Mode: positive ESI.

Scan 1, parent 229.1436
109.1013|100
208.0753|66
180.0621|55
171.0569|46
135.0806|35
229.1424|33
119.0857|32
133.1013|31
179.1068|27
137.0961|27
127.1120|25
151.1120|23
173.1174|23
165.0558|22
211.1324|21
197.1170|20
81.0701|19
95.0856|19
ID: C12H21O4+; most likely C12H20O4 as [M+H]+. No structure assigned. Estimated probability 0.83. tR 6.6 min.
Peak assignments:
- 81.0701 C6H9+ (C6H12O4 lost)
- 95.0856 C7H11+ (C5H10O4 lost)
- 109.1013 C8H13+ (C4H8O4 lost)
- 119.0857 C9H11+ (C3H10O4 lost)
- 127.1120 C8H15O+ (C4H6O3 lost)
- 133.1013 C10H13+ (C2H8O4 lost)
- 135.0806 C9H11O+ (C3H10O3 lost)
- 137.0961 C9H13O+ (C3H8O3 lost)
- 151.1120 C10H15O+ (C2H6O3 lost)
- 173.1174 C9H17O3+ (C3H4O lost)
- 179.1068 C11H15O2+ (CH6O2 lost)
- 197.1170 C11H17O3+ (CH4O lost)
- 211.1324 C12H19O3+ (H2O lost)
- 229.1424 precursor

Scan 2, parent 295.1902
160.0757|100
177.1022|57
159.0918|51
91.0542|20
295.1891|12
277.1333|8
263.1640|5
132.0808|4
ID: Ion formula C17H27O4+; adduct and structure open. A better scan would help confirm this. Some main peaks are unassigned, so the spectrum may be mixed. tR 6.7 min.

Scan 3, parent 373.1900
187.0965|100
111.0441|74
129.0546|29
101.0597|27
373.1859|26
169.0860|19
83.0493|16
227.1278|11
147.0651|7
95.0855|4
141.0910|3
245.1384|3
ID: The ion at 187.0965 would be the monomer if this is a proton-bound dimer. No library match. Tentative formulas, best first: C15H35O6P2+ 0.19. Low-mass fragments fit 169.0860 C9H13O3+, 147.0651 C6H11O4+, 129.0546 C6H9O3+, 111.0441 C6H7O2+, 101.0597 C5H9O2+, 83.0493 C5H7O+. tR 6.7 min.

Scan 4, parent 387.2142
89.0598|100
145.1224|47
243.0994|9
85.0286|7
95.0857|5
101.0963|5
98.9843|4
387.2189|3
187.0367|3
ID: Tentatively bis[2-(2-butoxyethoxy)ethyl] hydrogen phosphate, CCCCOCCOCCOP(=O)(O)OCCOCCOCCCC (C16H35O8P, [M+H]+). Likely class: Organic phosphoric acids and derivatives. Estimated probability 0.67. tR 6.7 min.
Chance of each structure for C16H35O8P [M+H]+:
- bis[2-(2-butoxyethoxy)ethyl] hydrogen phosphate, CCCCOCCOCCOP(=O)(O)OCCOCCOCCCC: 0.67
- not listed: 0.33
Peak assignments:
- 85.0286 C4H5O2+
- 89.0598 C4H9O2+
- 95.0857 C7H11+
- 101.0963 C6H13O+
- 145.1224 C8H17O2+
- 243.0994 C8H20O6P+ (C8H16O2 lost)
- 387.2189 precursor

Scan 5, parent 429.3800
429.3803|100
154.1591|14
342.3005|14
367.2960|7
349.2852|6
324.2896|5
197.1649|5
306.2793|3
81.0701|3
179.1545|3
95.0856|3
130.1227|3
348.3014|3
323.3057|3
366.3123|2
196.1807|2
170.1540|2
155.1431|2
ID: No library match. Tentative formulas, best first: C23H49N4O3+ 0.11. Low-mass fragments fit 170.1540 C10H20NO+, 155.1431 C10H19O+, 154.1591 C10H20N+, 130.1227 C7H16NO+, 95.0856 C7H11+, 81.0701 C6H9+. tR 6.8 min.

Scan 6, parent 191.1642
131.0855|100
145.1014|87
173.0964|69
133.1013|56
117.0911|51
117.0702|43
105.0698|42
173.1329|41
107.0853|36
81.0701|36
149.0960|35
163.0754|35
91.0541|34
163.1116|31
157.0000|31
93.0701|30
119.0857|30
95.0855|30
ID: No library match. No formula scored well. Low-mass fragments fit 117.0911 C6H13O2+. tR 6.8 min.

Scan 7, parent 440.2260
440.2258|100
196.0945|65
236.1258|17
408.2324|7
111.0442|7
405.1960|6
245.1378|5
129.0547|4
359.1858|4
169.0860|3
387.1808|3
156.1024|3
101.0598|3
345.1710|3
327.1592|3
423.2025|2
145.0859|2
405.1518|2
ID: C20H35NNaO8+; most likely C20H35NO8 as [M+Na]+. No structure assigned. This ion alone may not settle the call. Estimated probability 0.84. tR 6.8 min.
Peak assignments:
- 101.0598 C5H9O2+
- 111.0442 C6H7O2+
- 129.0547 C6H9O3+
- 156.1024 C8H14NO2+
- 169.0860 C9H13O3+
- 196.0945 C8H15NNaO3+
- 236.1258 C11H19NNaO3+
- 245.1378 C12H21O5+ (C8H14NNaO3 lost)
- 440.2258 precursor

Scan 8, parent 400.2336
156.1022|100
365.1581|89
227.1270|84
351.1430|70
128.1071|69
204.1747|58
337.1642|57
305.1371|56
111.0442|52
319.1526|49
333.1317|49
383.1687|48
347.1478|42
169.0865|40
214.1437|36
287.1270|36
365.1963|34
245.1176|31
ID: Tentative composition C20H34NO7+. Estimated probability 0.56. tR 6.8 min.
Peak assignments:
- 111.0442 C6H7O2+
- 156.1022 C8H14NO2+
- 169.0865 C9H13O3+
- 204.1747 C14H22N+ (C6H12O7 lost)
- 214.1437 C11H20NO3+ (C9H14O4 lost)
- 227.1270 C12H19O4+ (C8H15NO3 lost)
- 287.1270 C17H19O4+ (C3H15NO3 lost)
- 337.1642 C18H25O6+ (C2H9NO lost)
- 365.1963 C20H29O6+ (H2O + NH3 lost)

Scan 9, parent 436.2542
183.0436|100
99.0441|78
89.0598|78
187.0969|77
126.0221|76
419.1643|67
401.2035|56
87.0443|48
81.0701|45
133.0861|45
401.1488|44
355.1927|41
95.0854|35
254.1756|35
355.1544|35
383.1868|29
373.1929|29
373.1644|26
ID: Tentative composition C20H38NO9+. A better scan would help confirm this. Estimated probability 0.71. tR 6.8 min.
Peak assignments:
- 81.0701 C6H9+
- 87.0443 C4H7O2+
- 89.0598 C4H9O2+
- 95.0854 C7H11+
- 99.0441 C5H7O2+
- 133.0861 C6H13O3+
- 183.0436 C12H7O2+
- 187.0969 C9H15O4+
- 254.1756 C14H24NO3+ (C6H14O6 lost)

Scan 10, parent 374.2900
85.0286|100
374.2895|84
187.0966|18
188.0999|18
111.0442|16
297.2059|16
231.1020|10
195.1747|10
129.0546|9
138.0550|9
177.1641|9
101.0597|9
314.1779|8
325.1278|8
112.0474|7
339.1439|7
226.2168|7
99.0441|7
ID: Tentative composition C20H40NO5+. Estimated probability 0.75. tR 6.8 min.
Peak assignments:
- 85.0286 C4H5O2+
- 99.0441 C5H7O2+
- 101.0597 C5H9O2+
- 111.0442 C6H7O2+
- 129.0546 C6H9O3+
- 138.0550 C7H8NO2+
- 177.1641 C13H21+ (C7H19NO5 lost)
- 187.0966 C9H15O4+ (C11H25NO lost)
- 195.1747 C13H23O+ (C7H17NO4 lost)
- 226.2168 C14H28NO+ (C6H12O4 lost)
- 297.2059 C17H29O4+ (C3H11NO lost)
- 374.2895 precursor

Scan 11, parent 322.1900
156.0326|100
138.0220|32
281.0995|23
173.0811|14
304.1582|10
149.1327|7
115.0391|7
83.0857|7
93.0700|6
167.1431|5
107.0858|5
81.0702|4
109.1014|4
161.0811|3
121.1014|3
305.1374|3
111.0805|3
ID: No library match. No formula scored well. Low-mass fragments fit 167.1431 C11H19O+, 149.1327 C11H17+, 115.0391 C5H7O3+, 93.0700 C7H9+, 83.0857 C6H11+. tR 6.8 min.

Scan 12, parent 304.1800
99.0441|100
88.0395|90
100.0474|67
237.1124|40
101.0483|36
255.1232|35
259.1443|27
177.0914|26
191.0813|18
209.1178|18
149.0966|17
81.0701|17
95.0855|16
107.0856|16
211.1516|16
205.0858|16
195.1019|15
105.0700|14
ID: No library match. No formula scored well. Low-mass fragments fit 107.0856 C8H11+, 105.0700 C8H9+, 99.0441 C5H7O2+, 95.0855 C7H11+, 88.0395 C3H6NO2+, 81.0701 C6H9+. tR 6.9 min.

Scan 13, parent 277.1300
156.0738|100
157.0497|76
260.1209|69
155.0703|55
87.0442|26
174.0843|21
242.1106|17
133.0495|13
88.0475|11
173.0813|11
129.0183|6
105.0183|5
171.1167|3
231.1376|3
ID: Tentative composition C12H21O7+. Some main peaks are unassigned, so the spectrum may be mixed. tR 6.9 min.

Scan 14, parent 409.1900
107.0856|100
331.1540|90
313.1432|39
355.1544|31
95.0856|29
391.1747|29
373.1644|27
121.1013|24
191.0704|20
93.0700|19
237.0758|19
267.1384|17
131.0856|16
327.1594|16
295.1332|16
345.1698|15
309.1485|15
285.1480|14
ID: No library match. No formula scored well. Low-mass fragments fit 131.0856 C10H11+, 121.1013 C9H13+, 107.0856 C8H11+, 95.0856 C7H11+, 93.0700 C7H9+. tR 6.9 min.

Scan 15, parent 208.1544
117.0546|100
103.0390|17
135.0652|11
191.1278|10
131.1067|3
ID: C9H22NO4+; most likely C9H18O4 as [M+NH4]+. No structure assigned. Some main peaks are unassigned, so the spectrum may be mixed. tR 6.9 min.

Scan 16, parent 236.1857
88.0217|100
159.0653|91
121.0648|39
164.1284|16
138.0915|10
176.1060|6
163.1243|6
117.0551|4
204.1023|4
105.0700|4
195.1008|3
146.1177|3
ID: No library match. No formula scored well. Low-mass fragments fit 164.1284 C7H18NO3+. tR 6.9 min.

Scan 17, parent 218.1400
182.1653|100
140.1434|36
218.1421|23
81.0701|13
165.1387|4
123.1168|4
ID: C10H21ClN3+; most likely C10H20ClN3 as [M+H]+. No structure assigned. Estimated probability 0.77. tR 7.0 min.
Peak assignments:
- 81.0701 C6H9+ (C4H12ClN3 lost)
- 140.1434 C9H18N+ (CH3ClN2 lost)
- 182.1653 C10H20N3+ (HCl lost)
- 218.1421 precursor

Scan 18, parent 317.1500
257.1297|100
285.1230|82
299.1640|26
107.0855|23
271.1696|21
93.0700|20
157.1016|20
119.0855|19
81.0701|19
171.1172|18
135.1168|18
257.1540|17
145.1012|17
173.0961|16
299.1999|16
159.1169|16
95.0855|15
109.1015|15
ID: C17H21N2O4+; most likely C17H20N2O4 as [M+H]+. No structure assigned. A better scan would help confirm this. Estimated probability 0.84. tR 7.0 min.
Peak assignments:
- 81.0701 C6H9+
- 93.0700 C7H9+
- 95.0855 C7H11+
- 107.0855 C8H11+
- 109.1015 C8H13+
- 119.0855 C9H11+ (C8H10N2O4 lost)
- 135.1168 C10H15+ (C7H6N2O4 lost)
- 145.1012 C11H13+ (C6H8N2O4 lost)
- 157.1016 C12H13+ (C5H8N2O4 lost)
- 159.1169 C12H15+ (C5H6N2O4 lost)
- 171.1172 C13H15+ (C4H6N2O4 lost)
- 173.0961 C12H13O+ (C5H8N2O3 lost)
- 285.1230 C16H17N2O3+ (CH4O lost)

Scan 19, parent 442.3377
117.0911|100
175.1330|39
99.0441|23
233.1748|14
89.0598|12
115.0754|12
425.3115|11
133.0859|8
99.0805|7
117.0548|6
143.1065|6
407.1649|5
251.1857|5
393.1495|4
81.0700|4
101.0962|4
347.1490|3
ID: Likely PPG (7), CC(O)COC(C)COC(C)COC(C)COC(C)COC(C)COC(C)CO (C21H44O8, [M+NH4]+). Estimated probability 0.72. tR 7.1 min.
Chance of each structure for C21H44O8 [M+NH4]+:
- PPG (7), CC(O)COC(C)COC(C)COC(C)COC(C)COC(C)COC(C)CO: 0.72
- CC(O)COCC(C)OCC(C)OCC(C)OCC(C)OCC(C)OCC(C)O: 0.04
- not listed: 0.24
Peak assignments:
- 89.0598 C4H9O2+ from *COC(C)CO
- 99.0441 C5H7O2+
- 99.0805 C6H11O+
- 115.0754 C6H11O2+
- 117.0548 C5H9O3+
- 117.0911 C6H13O2+
- 133.0859 C6H13O3+
- 143.1065 C8H15O2+
- 175.1330 C9H19O3+
- 233.1748 C12H25O4+
- 251.1857 C12H27O5+ (C9H21NO3 lost)
- 425.3115 C21H45O8+ (NH3 lost)

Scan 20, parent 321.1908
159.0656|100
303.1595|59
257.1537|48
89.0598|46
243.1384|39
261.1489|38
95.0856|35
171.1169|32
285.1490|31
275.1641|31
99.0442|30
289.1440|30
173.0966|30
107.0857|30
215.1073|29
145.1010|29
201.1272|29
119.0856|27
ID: C15H29O7+; most likely C15H28O7 as [M+H]+. No structure assigned. A better scan would help confirm this. Estimated probability 0.92. tR 7.1 min.
Peak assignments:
- 89.0598 C4H9O2+
- 95.0856 C7H11+
- 99.0442 C5H7O2+
- 107.0857 C8H11+
- 119.0856 C9H11+
- 145.1010 C11H13+ (C4H16O7 lost)
- 159.0656 C7H11O4+ (C8H18O3 lost)
- 171.1169 C13H15+ (C2H14O7 lost)
- 173.0966 C12H13O+ (C3H16O6 lost)
- 201.1272 C14H17O+ (CH12O6 lost)

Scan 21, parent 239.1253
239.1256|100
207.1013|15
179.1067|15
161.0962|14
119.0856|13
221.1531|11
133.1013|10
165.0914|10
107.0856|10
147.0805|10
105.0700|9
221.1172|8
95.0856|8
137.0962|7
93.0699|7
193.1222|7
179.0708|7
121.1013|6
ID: C11H20NaO4+; most likely C11H20O4 as [M+Na]+. No structure assigned. A better scan would help confirm this. Estimated probability 0.87. tR 7.1 min.
Peak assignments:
- 93.0699 C7H9+ (C4H11NaO4 lost)
- 95.0856 C7H11+ (C4H9NaO4 lost)
- 105.0700 C8H9+ (C3H11NaO4 lost)
- 107.0856 C8H11+ (C3H9NaO4 lost)
- 119.0856 C9H11+ (C2H9NaO4 lost)
- 121.1013 C9H13+ (C2H7NaO4 lost)
- 133.1013 C10H13+ (CH7NaO4 lost)
- 137.0962 C9H13O+ (C2H7NaO3 lost)
- 147.0805 C10H11O+ (CH9NaO3 lost)
- 161.0962 C11H13O+ (H7NaO3 lost)
- 165.0914 C10H13O2+ (CH7NaO2 lost)
- 179.1067 C11H15O2+ (H5NaO2 lost)
- 239.1256 precursor

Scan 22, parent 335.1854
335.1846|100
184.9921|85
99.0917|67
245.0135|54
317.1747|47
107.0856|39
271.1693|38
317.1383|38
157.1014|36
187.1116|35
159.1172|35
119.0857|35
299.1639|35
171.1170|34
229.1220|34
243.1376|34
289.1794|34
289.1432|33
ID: C19H27O5+; most likely C19H26O5 as [M+H]+. No structure assigned. Estimated probability 0.78. tR 7.1 min.
Chance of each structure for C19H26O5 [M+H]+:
- gibberellin A10, CC1(O)CC23CC1CCC2C12CCCC(C)(C(=O)O1)C2C3C(=O)O: 0.13
- CC(C)C1OC(=O)CC2=C1C(O)C1OC(=O)C3(C)CCCC2(C)C13: 0.12
- CC(C)C1OC(=O)C=C2C1CC1OC(=O)C3(C)C(O)CCC2(C)C13: 0.11
- CC(CO)C1OC(=O)C=C2C1CC1OC(=O)C3(C)CCCC2(C)C13: 0.07
- not listed: 0.57
Peak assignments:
- 107.0856 C8H11+
- 119.0857 C9H11+
- 157.1014 C12H13+ (C7H14O5 lost)
- 159.1172 C12H15+ (C7H12O5 lost)
- 171.1170 C13H15+ (C6H12O5 lost)
- 187.1116 C13H15O+ (C6H12O4 lost)
- 229.1220 C15H17O2+ (C4H10O3 lost)
- 243.1376 C16H19O2+ (C3H8O3 lost)
- 271.1693 C18H23O2+ (CH2O2 + H2O lost)
- 289.1432 C17H21O4+ (C2H6O lost)
- 289.1794 C18H25O3+ (CH2O2 lost)
- 299.1639 C19H23O3+ (2 H2O lost)
- 317.1747 C19H25O4+ (H2O lost)
- 335.1846 precursor

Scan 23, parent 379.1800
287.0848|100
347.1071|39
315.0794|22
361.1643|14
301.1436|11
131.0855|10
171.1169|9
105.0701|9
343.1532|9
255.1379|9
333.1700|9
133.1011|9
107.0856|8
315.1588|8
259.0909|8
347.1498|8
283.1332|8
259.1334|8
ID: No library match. No formula scored well. Low-mass fragments fit 171.1169 C13H15+, 133.1011 C10H13+, 131.0855 C10H11+, 107.0856 C8H11+, 105.0701 C8H9+. tR 7.1 min.

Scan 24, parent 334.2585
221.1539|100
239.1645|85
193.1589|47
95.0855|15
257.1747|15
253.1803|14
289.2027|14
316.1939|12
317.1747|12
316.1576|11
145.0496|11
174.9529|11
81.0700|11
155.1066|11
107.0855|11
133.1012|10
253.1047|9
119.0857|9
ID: C17H36NO5+; most likely C17H32O5 as [M+NH4]+. No structure assigned. Estimated probability 0.85. tR 7.2 min.
Peak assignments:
- 81.0700 C6H9+
- 95.0855 C7H11+
- 107.0855 C8H11+
- 119.0857 C9H11+
- 133.1012 C10H13+
- 145.0496 C6H9O4+ (C11H27NO lost)
- 155.1066 C9H15O2+ (C8H21NO3 lost)
- 221.1539 C14H21O2+ (C3H15NO3 lost)
- 239.1645 C14H23O3+ (C3H13NO2 lost)
- 253.1803 C15H25O3+ (C2H11NO2 lost)
- 257.1747 C14H25O4+ (C3H11NO lost)

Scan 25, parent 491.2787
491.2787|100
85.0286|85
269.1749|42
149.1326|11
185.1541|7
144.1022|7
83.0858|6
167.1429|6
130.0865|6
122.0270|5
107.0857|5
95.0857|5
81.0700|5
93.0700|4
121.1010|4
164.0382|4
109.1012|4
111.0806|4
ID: Tentative composition C23H43N2O7S+. Estimated probability 0.53. tR 7.2 min.
Peak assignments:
- 81.0700 C6H9+
- 83.0858 C6H11+
- 85.0286 C4H5O2+
- 93.0700 C7H9+
- 95.0857 C7H11+
- 107.0857 C8H11+
- 109.1012 C8H13+
- 111.0806 C7H11O+
- 121.1010 C9H13+
- 122.0270 C3H8NO2S+
- 130.0865 C6H12NO2+
- 144.1022 C7H14NO2+
- 149.1326 C11H17+
- 164.0382 C5H10NO3S+
- 167.1429 C11H19O+
- 185.1541 C11H21O2+
- 269.1749 C15H25O4+
- 491.2787 precursor

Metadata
Source given for the study: environmental samples
MS platform: Q Exactive
This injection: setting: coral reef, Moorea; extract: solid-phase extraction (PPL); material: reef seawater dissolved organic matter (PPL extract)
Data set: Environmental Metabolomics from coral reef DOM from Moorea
